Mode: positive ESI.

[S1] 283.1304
>25%: 99.044 [C5H7O2+ loss of C8H17KO2] 265.142 283.130 [C13H24KO4+ precursor] | <25%: 81.070 [C6H9+] 85.065 [C5H9O+ loss of C8H15KO3] 95.049 [C6H7O+ loss of C7H17KO3] 97.065 [C6H9O+ loss of C7H15KO3] 107.086 [C8H11+ loss of C5H13KO4] 109.065 [C7H9O+ loss of C6H15KO3] 116.071 123.080 [C8H11O+ loss of C5H13KO3] 181.122 [C11H17O2+ loss of C2H7KO2] 183.102 [C10H15O3+ loss of C3H9KO] 231.137
Assignment: Ion C13H24KO4+, likely [M+K]+ of C13H24O4; structure open. Another ion of the same compound would help confirm this. tR 2.9 min.

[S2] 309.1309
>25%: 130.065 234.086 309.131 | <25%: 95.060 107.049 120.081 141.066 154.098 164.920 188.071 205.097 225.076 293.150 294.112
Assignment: Ion C14H22NaO6+, likely [M+Na]+ of C14H22O6; structure open. tR 2.6 min.

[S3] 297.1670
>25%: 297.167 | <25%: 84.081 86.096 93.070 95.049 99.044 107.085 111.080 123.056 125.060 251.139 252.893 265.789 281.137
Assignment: Small ions: 123.056 C6H7N2O+, 111.080 C7H11O+, 107.085 C8H11+, 99.044 C5H7O2+, 95.049 C6H7O+, 93.070 C7H9+, 86.096 C5H12N+, 84.081 C5H10N+. Commonly read as 86.096 (leucine or isoleucine immonium), 84.081 (lysine or pipecolate immonium), though other structures fit. No formula scored well. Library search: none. tR 2.6 min.

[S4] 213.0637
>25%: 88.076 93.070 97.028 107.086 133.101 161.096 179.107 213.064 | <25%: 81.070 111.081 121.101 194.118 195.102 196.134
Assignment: Best ion formula, uncertain: C10H10N2NaO2+. Another ion of the same compound would help confirm this. Some main peaks are unassigned, so the spectrum may be mixed. tR 2.8 min.

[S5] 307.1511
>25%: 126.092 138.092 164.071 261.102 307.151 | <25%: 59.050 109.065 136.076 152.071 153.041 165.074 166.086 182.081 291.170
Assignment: Composition C15H24NaO5+; not identified further. Another ion of the same compound would help confirm this. Some main peaks are unassigned, so the spectrum may be mixed. tR 2.9 min.

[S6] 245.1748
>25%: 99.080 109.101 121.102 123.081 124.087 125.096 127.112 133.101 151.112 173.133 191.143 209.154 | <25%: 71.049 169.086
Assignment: Neutral losses: 2 H2O to 209.154, 3 H2O to 191.143. Small ions: 127.112 C8H15O+, 125.096 C8H13O+, 124.087 C6H10N3+, 109.101 C8H13+, 99.080 C6H11O+, 71.049 C4H7O+. No formula scored well. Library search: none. tR 2.7 min.

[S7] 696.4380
>25%: 89.060 [C4H9O2+] 133.086 [C6H13O3+] | <25%: 55.068 62.033 87.044 [C4H7O2+] 90.063 91.098 91.890 131.070 177.112 [C8H17O4+] 323.172 355.950 416.235 420.708
Assignment: [M+NH4]+ of C30H62O16, probably HO-PEG15-OH, OCCOCCOCCOCCOCCOCCOCCOCCOCCOCCOCCOCCOCCOCCOCCO. tR 2.9 min.
Structure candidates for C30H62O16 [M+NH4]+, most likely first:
  HO-PEG15-OH, OCCOCCOCCOCCOCCOCCOCCOCCOCCOCCOCCOCCOCCOCCOCCO: 0.88
  not listed: 0.12

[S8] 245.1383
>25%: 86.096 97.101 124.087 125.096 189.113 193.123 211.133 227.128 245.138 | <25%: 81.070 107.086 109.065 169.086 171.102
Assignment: Neutral losses: H2O to 227.128. Small ions: 171.102 C9H15O3+, 125.096 C8H13O+, 124.087 C6H10N3+, 109.065 C7H9O+, 107.086 C8H11+, 97.101 C7H13+, 86.096 C5H12N+, 81.070 C6H9+. Commonly read as 86.096 (leucine or isoleucine immonium), though other structures fit. No formula scored well. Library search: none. tR 2.8 min.

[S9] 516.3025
>25%: 87.044 [C4H7O2+] 89.060 [C4H9O2+] 99.044 [C5H7O2+] 133.086 [C6H13O3+] | <25%: 69.034 [C4H5O+] 73.029 [C3H5O2+] 83.049 [C5H7O+] 86.097 111.044 [C6H7O2+] 112.911 125.060 [C7H9O2+] 155.070 [C8H11O3+] 177.113 [C8H17O4+] 499.273
Assignment: Best ion formula, uncertain: C22H46NO12+. tR 2.6 min.
Structure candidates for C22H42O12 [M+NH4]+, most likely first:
  OCCOCCOCCOCCOC1COC2C(OCCOCCOCCOCCO)COC12: 0.28
  O=C(CCCCC(=O)OCCOCCOCCOCCO)OCCOCCOCCOCCO: 0.06
  OCCOCCOCCOCCOCCOC1COC2C(OCCOCCOCCO)COC12 (in silico): 0.03
  not listed: 0.63

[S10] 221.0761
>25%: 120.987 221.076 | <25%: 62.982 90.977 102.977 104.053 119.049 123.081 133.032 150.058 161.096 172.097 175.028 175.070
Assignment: No formula scored well. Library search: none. tR 2.7 min.

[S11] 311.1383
>25%: 107.049 [C7H7O+] 188.071 [C11H10NO2+ loss of C7H9NO] | <25%: 93.070 99.044 [C5H7O2+] 107.086 108.053 123.080 124.076 [C7H10NO+ loss of C11H9NO2] 146.060 [C9H8NO+ loss of C9H11NO2] 181.024 189.074 294.113 [C18H16NO3+ loss of NH3] 295.097 295.115
Assignment: Ion C18H19N2O3+, likely [M+H]+ of C18H18N2O3; structure open. tR 3.0 min.
Structure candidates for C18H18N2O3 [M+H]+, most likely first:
  O=C(O)C(Cc1c[nH]c2ccccc12)NCc1ccc(O)cc1: 0.14
  not listed: 0.86

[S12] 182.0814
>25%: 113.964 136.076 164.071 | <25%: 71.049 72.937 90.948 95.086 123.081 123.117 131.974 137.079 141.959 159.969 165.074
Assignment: Ion C9H12NO3+, likely [M+H]+ of C9H11NO3; structure open. Some main peaks are unassigned, so the spectrum may be mixed. tR 2.9 min.

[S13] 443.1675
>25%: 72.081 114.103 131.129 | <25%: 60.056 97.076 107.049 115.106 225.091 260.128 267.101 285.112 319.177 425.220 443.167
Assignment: Best ion formula, uncertain: C22H28NaO8+. This scan alone may not settle the call. tR 2.8 min.

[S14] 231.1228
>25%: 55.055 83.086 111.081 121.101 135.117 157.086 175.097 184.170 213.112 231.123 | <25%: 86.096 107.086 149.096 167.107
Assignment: Neutral losses: H2O to 213.112, CH2O2 + H2O to 167.107. Small ions: 157.086 C8H13O3+, 121.101 C9H13+, 111.081 C7H11O+, 107.086 C8H11+, 86.096 C5H12N+, 83.086 C6H11+, 55.055 C4H7+. Commonly read as 86.096 (leucine or isoleucine immonium), though other structures fit. No formula scored well. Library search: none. tR 2.6 min.

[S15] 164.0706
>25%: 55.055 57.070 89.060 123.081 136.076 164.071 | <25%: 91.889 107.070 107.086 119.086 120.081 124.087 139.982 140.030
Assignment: Composition C9H10NO2+; not identified further. tR 2.9 min.

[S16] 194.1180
>25%: 89.060 138.128 [C9H16N+ loss of C2O2] 170.973 194.118 [C11H16NO2+ precursor] | <25%: 55.055 [C4H7+ loss of C7H9NO2] 97.101 [C7H13+ loss of C4H3NO2] 124.112 [C8H14N+ loss of C3H2O2] 131.951 135.044 [C8H7O2+ loss of C3H9N] 141.971 149.962 152.107 [C9H14NO+ loss of C2H2O] 166.123 [C10H16NO+ loss of CO] 172.978
Assignment: Best ion formula, uncertain: C11H16NO2+. This scan alone may not settle the call. tR 2.9 min.

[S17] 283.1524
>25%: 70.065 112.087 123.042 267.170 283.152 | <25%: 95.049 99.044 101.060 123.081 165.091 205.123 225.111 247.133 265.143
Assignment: Neutral losses: H2O to 265.143. Small ions: 123.081 C8H11O+, 112.087 C5H10N3+, 101.060 C5H9O2+, 99.044 C5H7O2+, 95.049 C6H7O+, 70.065 C4H8N+. Commonly read as 70.065 (proline immonium), though other structures fit. No formula scored well. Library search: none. tR 2.7 min.

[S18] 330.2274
>25%: 209.117 251.164 [C15H23O3+ loss of C2H9NO2] 267.159 [C15H23O4+ loss of C2H9NO] | <25%: 91.889 99.044 [C5H7O2+] 109.065 [C7H9O+] 123.081 [C8H11O+] 133.102 [C10H13+ loss of C7H19NO5] 149.060 [C9H9O2+ loss of C8H23NO3] 167.107 [C10H15O2+ loss of C7H17NO3] 169.123 [C10H17O2+ loss of C7H15NO3] 249.149 [C15H21O3+ loss of C2H11NO2] 268.163 295.154
Assignment: Ion C17H32NO5+, likely [M+NH4]+ of C17H28O5; structure open. tR 3.0 min.
Structure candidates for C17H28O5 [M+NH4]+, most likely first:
  Arteether, CCOC1OC2OC3(C)CCC4C(C)CCC(C1C)C24OO3: 0.22
  not listed: 0.78

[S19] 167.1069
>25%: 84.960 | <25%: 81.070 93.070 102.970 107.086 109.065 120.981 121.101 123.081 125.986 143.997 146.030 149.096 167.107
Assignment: Ion C10H15O2+, likely [M+H]+ of C10H14O2; structure open. Some main peaks are unassigned, so the spectrum may be mixed. tR 2.7 min.

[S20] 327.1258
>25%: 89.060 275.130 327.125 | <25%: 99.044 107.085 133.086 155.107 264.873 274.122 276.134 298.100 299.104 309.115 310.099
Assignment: Best ion formula, uncertain: C19H20ClN2O+. tR 2.8 min.

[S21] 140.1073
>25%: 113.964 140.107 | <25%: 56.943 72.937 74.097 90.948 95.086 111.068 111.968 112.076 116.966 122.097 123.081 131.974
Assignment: Best ion formula, uncertain: C8H14NO+. Some main peaks are unassigned, so the spectrum may be mixed. tR 2.8 min.

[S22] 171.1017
>25%: 100.112 107.086 [C8H11+ loss of CH2O2 + H2O] 109.101 [C8H13+ loss of CH2O3] 111.081 [C7H11O+ loss of C2H4O2] 125.096 [C8H13O+ loss of CH2O2] 130.967 143.107 [C8H15O2+ loss of CO] 148.977 | <25%: 67.055 [C5H7+ loss of C4H8O3] 71.049 [C4H7O+ loss of C5H8O2] 83.086 [C6H11+ loss of C3H4O3] 88.953 89.071 153.091 [C9H13O2+ loss of H2O]
Assignment: Ion C9H15O3+, likely [M+H]+ of C9H14O3; structure open. tR 2.6 min.

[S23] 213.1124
>25%: 88.076 107.049 [C7H7O+ loss of C4H10O3] 135.117 [C10H15+ loss of CH2O4] 167.070 [C9H11O3+ loss of C2H6O] 213.113 [C11H17O4+ precursor] | <25%: 93.070 [C7H9+ loss of C4H8O4] 95.086 [C7H11+ loss of C4H6O4] 99.044 [C5H7O2+ loss of C6H10O2] 107.086 [C8H11+ loss of C3H6O4] 137.096 [C9H13O+ loss of C2H4O3] 163.075 [C10H11O2+ loss of CH6O2] 177.128 195.102 [C11H15O3+ loss of H2O] 209.060
Assignment: Ion C11H17O4+, likely [M+H]+ of C11H16O4; structure open. tR 2.6 min.
Structure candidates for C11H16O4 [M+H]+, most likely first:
  4-(3-hydroxypropyl)-2,6-dimethoxyphenol, COc1cc(CCCO)cc(OC)c1O: 0.15
  not listed: 0.85

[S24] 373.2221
>25%: 109.101 [C8H13+] 119.086 [C9H11+] 135.117 [C10H15+] 175.148 [C13H19+ loss of C6H14O7] 193.159 [C13H21O+ loss of C6H12O6] 211.169 [C13H23O2+ loss of C6H10O5] | <25%: 95.086 [C7H11+] 121.101 [C9H13+] 123.081 [C8H11O+] 133.101 [C10H13+] 136.120 137.097 [C9H13O+] 176.152 194.163
Assignment: Ion C19H33O7+, likely [M+H]+ of C19H32O7; structure open. tR 3.0 min.
Structure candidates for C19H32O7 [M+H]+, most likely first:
  CC1=CC(=O)CC(C)(C)C1CCC(C)OC1OC(CO)C(O)C(O)C1O: 0.12
  not listed: 0.88

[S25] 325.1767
>25%: 164.071 [C9H10NO2+ loss of C7H15NO3] 182.081 [C9H12NO3+ loss of C7H13NO2] | <25%: 55.055 83.086 [C6H11+] 126.092 [C7H12NO+ loss of C9H13NO4] 136.076 [C8H10NO+ loss of C8H15NO4] 165.074 183.085
Assignment: Best ion formula, uncertain: C16H25N2O5+. This scan alone may not settle the call. tR 2.7 min.

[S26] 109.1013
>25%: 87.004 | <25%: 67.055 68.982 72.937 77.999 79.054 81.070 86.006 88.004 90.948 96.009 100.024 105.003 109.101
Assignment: Composition C8H13+; not identified further. This scan alone may not settle the call. Some main peaks are unassigned, so the spectrum may be mixed. tR 2.8 min.

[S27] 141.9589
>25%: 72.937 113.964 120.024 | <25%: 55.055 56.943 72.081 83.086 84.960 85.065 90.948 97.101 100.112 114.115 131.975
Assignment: Likely inorganic or metal-containing ion. tR 2.7 min.

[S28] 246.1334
>25%: 121.101 [C9H13+ loss of C2H7NO5] 124.087 169.086 [C9H13O3+ loss of C2H7NO2] 183.102 [C10H15O3+ loss of CH5NO2] 229.107 [C11H17O5+ loss of NH3] | <25%: 123.081 [C8H11O+ loss of C3H9NO4] 133.101 [C10H13+ loss of CH7NO5] 135.117 [C10H15+ loss of CH5NO5] 153.091 [C9H13O2+ loss of C2H7NO3] 165.091 [C10H13O2+ loss of CH7NO3] 193.086 [C11H13O3+ loss of 2 H2O + NH3] 193.123 211.097 [C11H15O4+ loss of H2O + NH3] 211.133
Assignment: Ion C11H20NO5+, likely [M+NH4]+ of C11H16O5; structure open. tR 2.6 min.

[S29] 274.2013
>25%: 99.044 [C5H7O2+ loss of C9H21NO2] 107.086 [C8H11+ loss of C6H17NO4] 125.096 [C8H13O+ loss of C6H15NO3] 181.086 | <25%: 71.049 [C4H7O+] 97.065 [C6H9O+ loss of C8H19NO3] 109.101 [C8H13+ loss of C6H15NO4] 143.107 [C8H15O2+ loss of C6H13NO2] 153.091 199.097 221.117 239.128 241.143 274.201 [C14H28NO4+ precursor]
Assignment: Ion C14H28NO4+, likely [M+NH4]+ of C14H24O4; structure open. tR 2.7 min.
